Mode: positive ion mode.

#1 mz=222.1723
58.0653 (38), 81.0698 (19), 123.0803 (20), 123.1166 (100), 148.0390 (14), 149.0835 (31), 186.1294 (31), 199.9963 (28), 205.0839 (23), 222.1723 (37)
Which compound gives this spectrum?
Fragments with one fitting formula: 58.0653 C3H8N+. Retention time: 145 s.

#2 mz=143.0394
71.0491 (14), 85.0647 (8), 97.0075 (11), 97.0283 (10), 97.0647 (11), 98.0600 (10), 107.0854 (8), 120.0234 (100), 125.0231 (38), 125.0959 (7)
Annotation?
Fragments with one fitting formula: 98.0600 C5H8NO+, 97.0647 C6H9O+, 71.0491 C4H7O+. Retention time: 142 s.

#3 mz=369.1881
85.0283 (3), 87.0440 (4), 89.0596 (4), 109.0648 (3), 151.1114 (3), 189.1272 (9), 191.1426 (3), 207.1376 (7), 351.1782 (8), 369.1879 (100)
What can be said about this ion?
Precursor loses H2O to 351.1782. Fragments with one fitting formula: 151.1114 C10H15O+, 109.0648 C7H9O+, 89.0596 C4H9O2+, 87.0440 C4H7O2+, 85.0283 C4H5O2+. Retention time: 152 s.

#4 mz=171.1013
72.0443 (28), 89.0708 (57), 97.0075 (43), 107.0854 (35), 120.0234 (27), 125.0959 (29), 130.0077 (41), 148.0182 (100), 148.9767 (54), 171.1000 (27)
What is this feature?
C9H15O3+; most likely C9H14O3 as [M+H]+. No structure assigned. Retention time: 151 s.

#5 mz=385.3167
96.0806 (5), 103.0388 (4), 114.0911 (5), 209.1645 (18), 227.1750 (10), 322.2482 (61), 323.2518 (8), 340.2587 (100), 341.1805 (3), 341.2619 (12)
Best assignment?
Precursor loses C2H7N to 340.2587. Ranked ion formulas (unconfirmed): C20H41N4O3+ (71% of fragment height). Top candidate: [M+H]+ of C20H40N4O3. If C20H41N4O3+: assigned ions: 340.2587 C18H34N3O3+, 322.2482 C18H32N3O2+, 227.1750 C12H23N2O2+, 209.1645 C12H21N2O+, 114.0911 C6H12NO+, 96.0806 C6H10N+. Retention time: 147 s.

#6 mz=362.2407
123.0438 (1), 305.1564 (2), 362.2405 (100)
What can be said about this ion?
The ion is C18H33N3NaO3+. Another ion of the same compound would help confirm this. Retention time: 147 s.

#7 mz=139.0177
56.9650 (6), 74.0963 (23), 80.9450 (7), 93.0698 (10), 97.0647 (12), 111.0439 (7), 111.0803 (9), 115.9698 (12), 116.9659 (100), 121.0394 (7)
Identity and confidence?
Unassigned. Retention time: 132 s.

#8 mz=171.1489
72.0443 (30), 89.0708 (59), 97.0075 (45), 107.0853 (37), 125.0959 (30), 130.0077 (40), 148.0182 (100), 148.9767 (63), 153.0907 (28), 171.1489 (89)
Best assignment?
Best ion formula, uncertain: C9H19N2O+. This scan alone may not settle the call. Much of the strong signal is not assigned to this ion. Retention time: 139 s.

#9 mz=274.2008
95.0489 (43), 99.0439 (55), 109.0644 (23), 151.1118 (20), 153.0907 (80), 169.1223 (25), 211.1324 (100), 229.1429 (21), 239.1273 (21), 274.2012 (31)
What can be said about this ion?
C14H28NO4+; most likely C14H24O4 as [M+NH4]+. No structure assigned. Confidence 0.72. Retention time: 147 s.
Annotated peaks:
- 274.2012 precursor
- 229.1429 C12H21O4+ loss of C2H7N
- 211.1324 C12H19O3+ loss of C2H9NO
- 169.1223 C10H17O2+
- 109.0644 C7H9O+
- 99.0439 C5H7O2+
- 95.0489 C6H7O+

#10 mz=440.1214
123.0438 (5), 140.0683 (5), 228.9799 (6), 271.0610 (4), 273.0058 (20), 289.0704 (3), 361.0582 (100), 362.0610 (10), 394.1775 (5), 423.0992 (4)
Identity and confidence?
[M+NH4]+ of C16H22O11S, probably O=C(OCCOCCO)c1cc(C(=O)OCCOCCO)cc(S(=O)(=O)O)c1. Confidence 0.74. Retention time: 154 s.
Annotated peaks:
- 361.0582 C14H17O9S+ (*CCOC(=O)c1cc(C(=O)OCCOCCO)cc(S(=O)(=O)O)c1)
- 228.9799 C8H5O6S+
- 123.0438 C7H7O2+
Possible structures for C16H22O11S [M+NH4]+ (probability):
- 74% O=C(OCCOCCO)c1cc(C(=O)OCCOCCO)cc(S(=O)(=O)O)c1
- 26% not listed

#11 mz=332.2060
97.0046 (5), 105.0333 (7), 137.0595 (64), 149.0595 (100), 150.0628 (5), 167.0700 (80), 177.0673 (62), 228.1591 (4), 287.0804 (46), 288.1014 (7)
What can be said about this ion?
C16H30NO6+; most likely C16H26O6 as [M+NH4]+. No structure assigned. This scan alone may not settle the call. Confidence 0.72. Retention time: 130 s.
Annotated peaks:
- 228.1591 C12H22NO3+
- 167.0700 C9H11O3+
- 149.0595 C9H9O2+
- 137.0595 C8H9O2+
- 105.0333 C7H5O+

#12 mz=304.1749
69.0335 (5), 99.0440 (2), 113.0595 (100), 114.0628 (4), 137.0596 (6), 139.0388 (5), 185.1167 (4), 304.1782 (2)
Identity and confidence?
[M+NH4]+ of C14H22O6; best candidate, uncertain: C=C(C)C(=O)OCCOCCOCCOC(=O)C(=C)C. Confidence 0.66. Retention time: 144 s.
Annotated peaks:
- 304.1782 precursor
- 139.0388 C7H7O3+
- 137.0596 C8H9O2+
- 113.0595 C6H9O2+
- 69.0335 C4H5O+
Possible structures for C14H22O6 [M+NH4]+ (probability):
- 66% C=C(C)C(=O)OCCOCCOCCOC(=O)C(=C)C
- 3% 9,10-dihydro-(6R,11R,12R,14R)-colletodiol, CC1CC(O)C(O)CCC(=O)OC(C)CC=CC(=O)O1
- 3% 8-[2-(2-methylprop-2-enoyloxy)ethoxy]-8-oxooctanoic acid, C=C(C)C(=O)OCCOC(=O)CCCCCCC(=O)O
- 28% not listed

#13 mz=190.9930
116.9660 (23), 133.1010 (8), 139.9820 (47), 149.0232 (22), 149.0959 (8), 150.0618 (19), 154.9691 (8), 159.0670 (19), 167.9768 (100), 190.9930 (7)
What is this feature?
Likely inorganic or metal-containing ion. Confidence 0.80. Retention time: 153 s.

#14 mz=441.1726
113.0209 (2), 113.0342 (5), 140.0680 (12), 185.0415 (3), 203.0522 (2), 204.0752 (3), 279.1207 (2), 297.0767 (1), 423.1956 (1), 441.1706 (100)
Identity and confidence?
The ion is C19H30NaO10+. This scan alone may not settle the call. Retention time: 129 s.

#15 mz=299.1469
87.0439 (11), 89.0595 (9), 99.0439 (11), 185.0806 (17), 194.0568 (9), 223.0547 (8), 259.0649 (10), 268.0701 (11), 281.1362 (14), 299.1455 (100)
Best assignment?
Precursor loses H2O to 281.1362. Fragments with one fitting formula: 99.0439 C5H7O2+, 89.0595 C4H9O2+, 87.0439 C4H7O2+. Retention time: 143 s.

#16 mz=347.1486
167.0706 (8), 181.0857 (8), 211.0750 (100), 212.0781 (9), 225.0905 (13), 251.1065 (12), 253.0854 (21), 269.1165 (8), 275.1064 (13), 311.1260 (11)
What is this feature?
Tentatively Oc1ccc2cc1-c1cc(ccc1O)CC(O)C(O)CC(O)C(O)C2 or a related isomer (C19H22O6, [M+H]+). Confidence 0.52. Retention time: 154 s.
Annotated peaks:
- 275.1064 C19H15O2+ loss of H8O4
- 269.1165 C17H17O3+ loss of C2H6O3
- 253.0854 C16H13O3+ loss of C3H10O3
- 251.1065 C17H15O2+ loss of C2H8O4
- 225.0905 C15H13O2+
- 211.0750 C14H11O2+
- 181.0857 C10H13O3+
- 167.0706 C9H11O3+
Possible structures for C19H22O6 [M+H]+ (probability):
- 35% Oc1ccc2cc1-c1cc(ccc1O)CC(O)C(O)CC(O)C(O)C2
- 8% Oc1ccc2cc1-c1cc(ccc1O)CC(O)C(O)C(O)CC(O)C2
- 57% not listed

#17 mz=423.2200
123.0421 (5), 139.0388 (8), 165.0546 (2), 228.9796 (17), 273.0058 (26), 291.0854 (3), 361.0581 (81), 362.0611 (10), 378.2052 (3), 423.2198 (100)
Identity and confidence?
Best ion formula, uncertain: C17H36NaO10+. Another ion of the same compound would help confirm this. Much of the strong signal is not assigned to this ion. Retention time: 152 s.

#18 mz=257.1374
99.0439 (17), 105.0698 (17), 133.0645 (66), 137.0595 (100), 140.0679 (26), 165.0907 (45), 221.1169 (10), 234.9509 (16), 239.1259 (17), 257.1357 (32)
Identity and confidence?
Best ion formula, uncertain: C13H21O5+. Confidence 0.57. Retention time: 140 s.
Annotated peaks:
- 257.1357 precursor
- 221.1169 C13H17O3+ loss of 2 H2O
- 165.0907 C10H13O2+ loss of C3H8O3
- 137.0595 C8H9O2+
- 133.0645 C9H9O+
- 105.0698 C8H9+
- 99.0439 C5H7O2+
Possible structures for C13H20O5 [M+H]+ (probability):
- 42% 2-[4-(3-Hydroxypropyl)-2-methoxyphenoxy]-1,3-propanediol, COc1cc(CCCO)ccc1OC(CO)CO
- 58% not listed

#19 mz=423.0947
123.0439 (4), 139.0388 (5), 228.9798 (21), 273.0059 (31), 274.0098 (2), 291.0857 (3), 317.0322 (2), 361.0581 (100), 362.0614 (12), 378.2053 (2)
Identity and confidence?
[M+H]+ of C16H22O11S, probably O=C(OCCOCCO)c1cc(C(=O)OCCOCCO)cc(S(=O)(=O)O)c1. Confidence 0.74. Retention time: 153 s.
Annotated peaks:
- 361.0581 C14H17O9S+ (*CCOC(=O)c1cc(C(=O)OCCOCCO)cc(S(=O)(=O)O)c1)
- 273.0059 C10H9O7S+
- 228.9798 C8H5O6S+
- 139.0388 C7H7O3+
- 123.0439 C7H7O2+
Possible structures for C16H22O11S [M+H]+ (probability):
- 74% O=C(OCCOCCO)c1cc(C(=O)OCCOCCO)cc(S(=O)(=O)O)c1
- 26% not listed

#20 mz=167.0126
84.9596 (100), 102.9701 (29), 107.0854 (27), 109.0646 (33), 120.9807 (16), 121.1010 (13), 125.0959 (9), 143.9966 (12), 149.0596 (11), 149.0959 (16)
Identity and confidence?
Probably not a sample metabolite as such: calcium adduct ion, CaC5H7N2O2+. Confidence 0.54. Retention time: 149 s.

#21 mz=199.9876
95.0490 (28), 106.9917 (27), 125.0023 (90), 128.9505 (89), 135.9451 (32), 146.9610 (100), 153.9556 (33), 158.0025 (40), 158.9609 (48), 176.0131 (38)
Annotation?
Probably not a sample metabolite as such: iron adduct ion, FeC5H8N2O3+. Confidence 0.95. Retention time: 133 s.

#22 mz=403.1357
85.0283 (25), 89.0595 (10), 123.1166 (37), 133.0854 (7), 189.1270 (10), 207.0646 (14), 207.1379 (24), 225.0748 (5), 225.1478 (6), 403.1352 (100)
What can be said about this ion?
Best ion formula, uncertain: C19H24NaO8+. This scan alone may not settle the call. Confidence 0.79. Retention time: 131 s.
Annotated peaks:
- 403.1352 precursor
- 225.1478 C13H21O3+
- 225.0748 C11H13O5+
- 207.1379 C13H19O2+
- 207.0646 C11H11O4+
- 189.1270 C13H17O+
- 133.0854 C6H13O3+
- 123.1166 C9H15+
- 89.0595 C4H9O2+
- 85.0283 C4H5O2+

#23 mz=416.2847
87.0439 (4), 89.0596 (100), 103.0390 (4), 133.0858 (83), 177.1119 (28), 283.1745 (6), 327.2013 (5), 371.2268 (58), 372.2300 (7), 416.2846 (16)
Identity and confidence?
C18H42NO9+; most likely C18H38O9 as [M+NH4]+. No structure assigned. Confidence 0.84. Retention time: 153 s.
Annotated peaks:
- 416.2846 precursor
- 371.2268 C16H35O9+ loss of C2H7N
- 327.2013 C14H31O8+ loss of C4H11NO
- 283.1745 C12H27O7+
- 177.1119 C8H17O4+
- 133.0858 C6H13O3+
- 103.0390 C4H7O3+
- 89.0596 C4H9O2+
- 87.0439 C4H7O2+
Possible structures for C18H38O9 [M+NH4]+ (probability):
- 41% 3,6,9,12,15,18,21,24-octaoxahexacosan-1-ol, CCOCCOCCOCCOCCOCCOCCOCCOCCO
- 59% not listed

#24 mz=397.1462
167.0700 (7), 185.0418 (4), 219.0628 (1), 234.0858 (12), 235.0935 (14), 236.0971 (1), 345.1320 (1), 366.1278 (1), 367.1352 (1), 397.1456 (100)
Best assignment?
Tentatively Dihydrosyringin, COc1cc(CCCO)cc(OC)c1OC1OC(CO)C(O)C(O)C1O or a related isomer (C17H26O9, [M+Na]+). Confidence 0.51. Retention time: 134 s.
Annotated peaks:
- 397.1456 precursor
- 367.1352 C16H24NaO8+ loss of CH2O
- 235.0935 C11H16NaO4+
- 234.0858 C11H15NaO4+•
- 219.0628 C10H12NaO4+
- 185.0418 C6H10NaO5+
- 167.0700 C9H11O3+
Possible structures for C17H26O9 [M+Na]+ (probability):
- 41% Dihydrosyringin, COc1cc(CCCO)cc(OC)c1OC1OC(CO)C(O)C(O)C1O
- 59% not listed

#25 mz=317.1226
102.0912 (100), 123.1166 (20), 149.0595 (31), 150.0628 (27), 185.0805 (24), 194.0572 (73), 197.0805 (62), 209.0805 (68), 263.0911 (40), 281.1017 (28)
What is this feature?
C14H21O8+; most likely C14H20O8 as [M+H]+. No structure assigned. Confidence 0.95. Retention time: 137 s.
Annotated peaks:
- 281.1017 C14H17O6+ loss of 2 H2O
- 263.0911 C14H15O5+ loss of 3 H2O
- 209.0805 C11H13O4+
- 197.0805 C10H13O4+
- 194.0572 C10H10O4+•
- 185.0805 C9H13O4+
- 149.0595 C9H9O2+
- 123.1166 C9H15+

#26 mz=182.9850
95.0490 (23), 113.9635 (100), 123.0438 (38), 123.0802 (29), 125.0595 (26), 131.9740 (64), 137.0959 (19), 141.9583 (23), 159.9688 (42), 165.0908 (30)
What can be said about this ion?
Probably not a sample metabolite as such: iron adduct ion, FeC5H7N2O2+. Confidence 0.88. Retention time: 142 s.

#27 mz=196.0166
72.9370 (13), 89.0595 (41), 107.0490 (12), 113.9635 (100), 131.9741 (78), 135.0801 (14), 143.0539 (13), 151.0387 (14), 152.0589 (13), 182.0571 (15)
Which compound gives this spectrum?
Probably not a sample metabolite as such: iron adduct ion, FeC6H10N3O+. Confidence 0.52. Retention time: 139 s.

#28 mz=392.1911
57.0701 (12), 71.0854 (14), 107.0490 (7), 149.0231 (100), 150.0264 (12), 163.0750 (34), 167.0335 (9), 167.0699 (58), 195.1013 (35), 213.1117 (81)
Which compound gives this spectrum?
Tentatively Dihydrosyringin, COc1cc(CCCO)cc(OC)c1OC1OC(CO)C(O)C(O)C1O or a related isomer (C17H26O9, [M+NH4]+). Confidence 0.62. Retention time: 132 s.
Annotated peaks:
- 213.1117 C11H17O4+
- 195.1013 C11H15O3+
- 167.0699 C9H11O3+
- 167.0335 C8H7O4+
- 163.0750 C10H11O2+
- 149.0231 C8H5O3+
- 107.0490 C7H7O+
- 71.0854 C5H11+
- 57.0701 C4H9+
Possible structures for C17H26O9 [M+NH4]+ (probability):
- 62% Dihydrosyringin, COc1cc(CCCO)cc(OC)c1OC1OC(CO)C(O)C(O)C1O
- 38% not listed

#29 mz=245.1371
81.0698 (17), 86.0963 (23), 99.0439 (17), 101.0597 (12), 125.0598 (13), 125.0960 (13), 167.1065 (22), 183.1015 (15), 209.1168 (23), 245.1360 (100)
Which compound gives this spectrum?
Precursor loses 2 H2O to 209.1168. Fragments with one fitting formula: 125.0960 C8H13O+, 125.0598 C7H9O2+, 101.0597 C5H9O2+, 99.0439 C5H7O2+, 86.0963 C5H12N+, 81.0698 C6H9+. Retention time: 152 s.

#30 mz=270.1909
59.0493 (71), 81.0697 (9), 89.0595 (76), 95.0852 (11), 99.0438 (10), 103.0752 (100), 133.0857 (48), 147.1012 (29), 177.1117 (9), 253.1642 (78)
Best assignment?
[M+NH4]+ of C11H24O6, probably 2,5,8,11,14-Pentaoxahexadecan-16-ol, COCCOCCOCCOCCOCCO. Confidence 0.86. Retention time: 134 s.
Annotated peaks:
- 253.1642 C11H25O6+ loss of NH3
- 177.1117 C8H17O4+ loss of C3H11NO2
- 147.1012 C7H15O3+ (*CCOCCOCCOC)
- 133.0857 C6H13O3+
- 103.0752 C5H11O2+ (*CCOCCOC)
- 99.0438 C5H7O2+
- 95.0852 C7H11+
- 89.0595 C4H9O2+
- 81.0697 C6H9+
- 59.0493 C3H7O+
Possible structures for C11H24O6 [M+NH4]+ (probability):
- 86% 2,5,8,11,14-Pentaoxahexadecan-16-ol, COCCOCCOCCOCCOCCO
- 14% not listed

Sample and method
Source given for the study: built environment
MS platform: Q Exactive
Sample metadata: method: C18 positive ESI Q Exactive Plus; extract: 50% ethanol; material: wood surface swab; surface location: lounge2; setting: office building
Study: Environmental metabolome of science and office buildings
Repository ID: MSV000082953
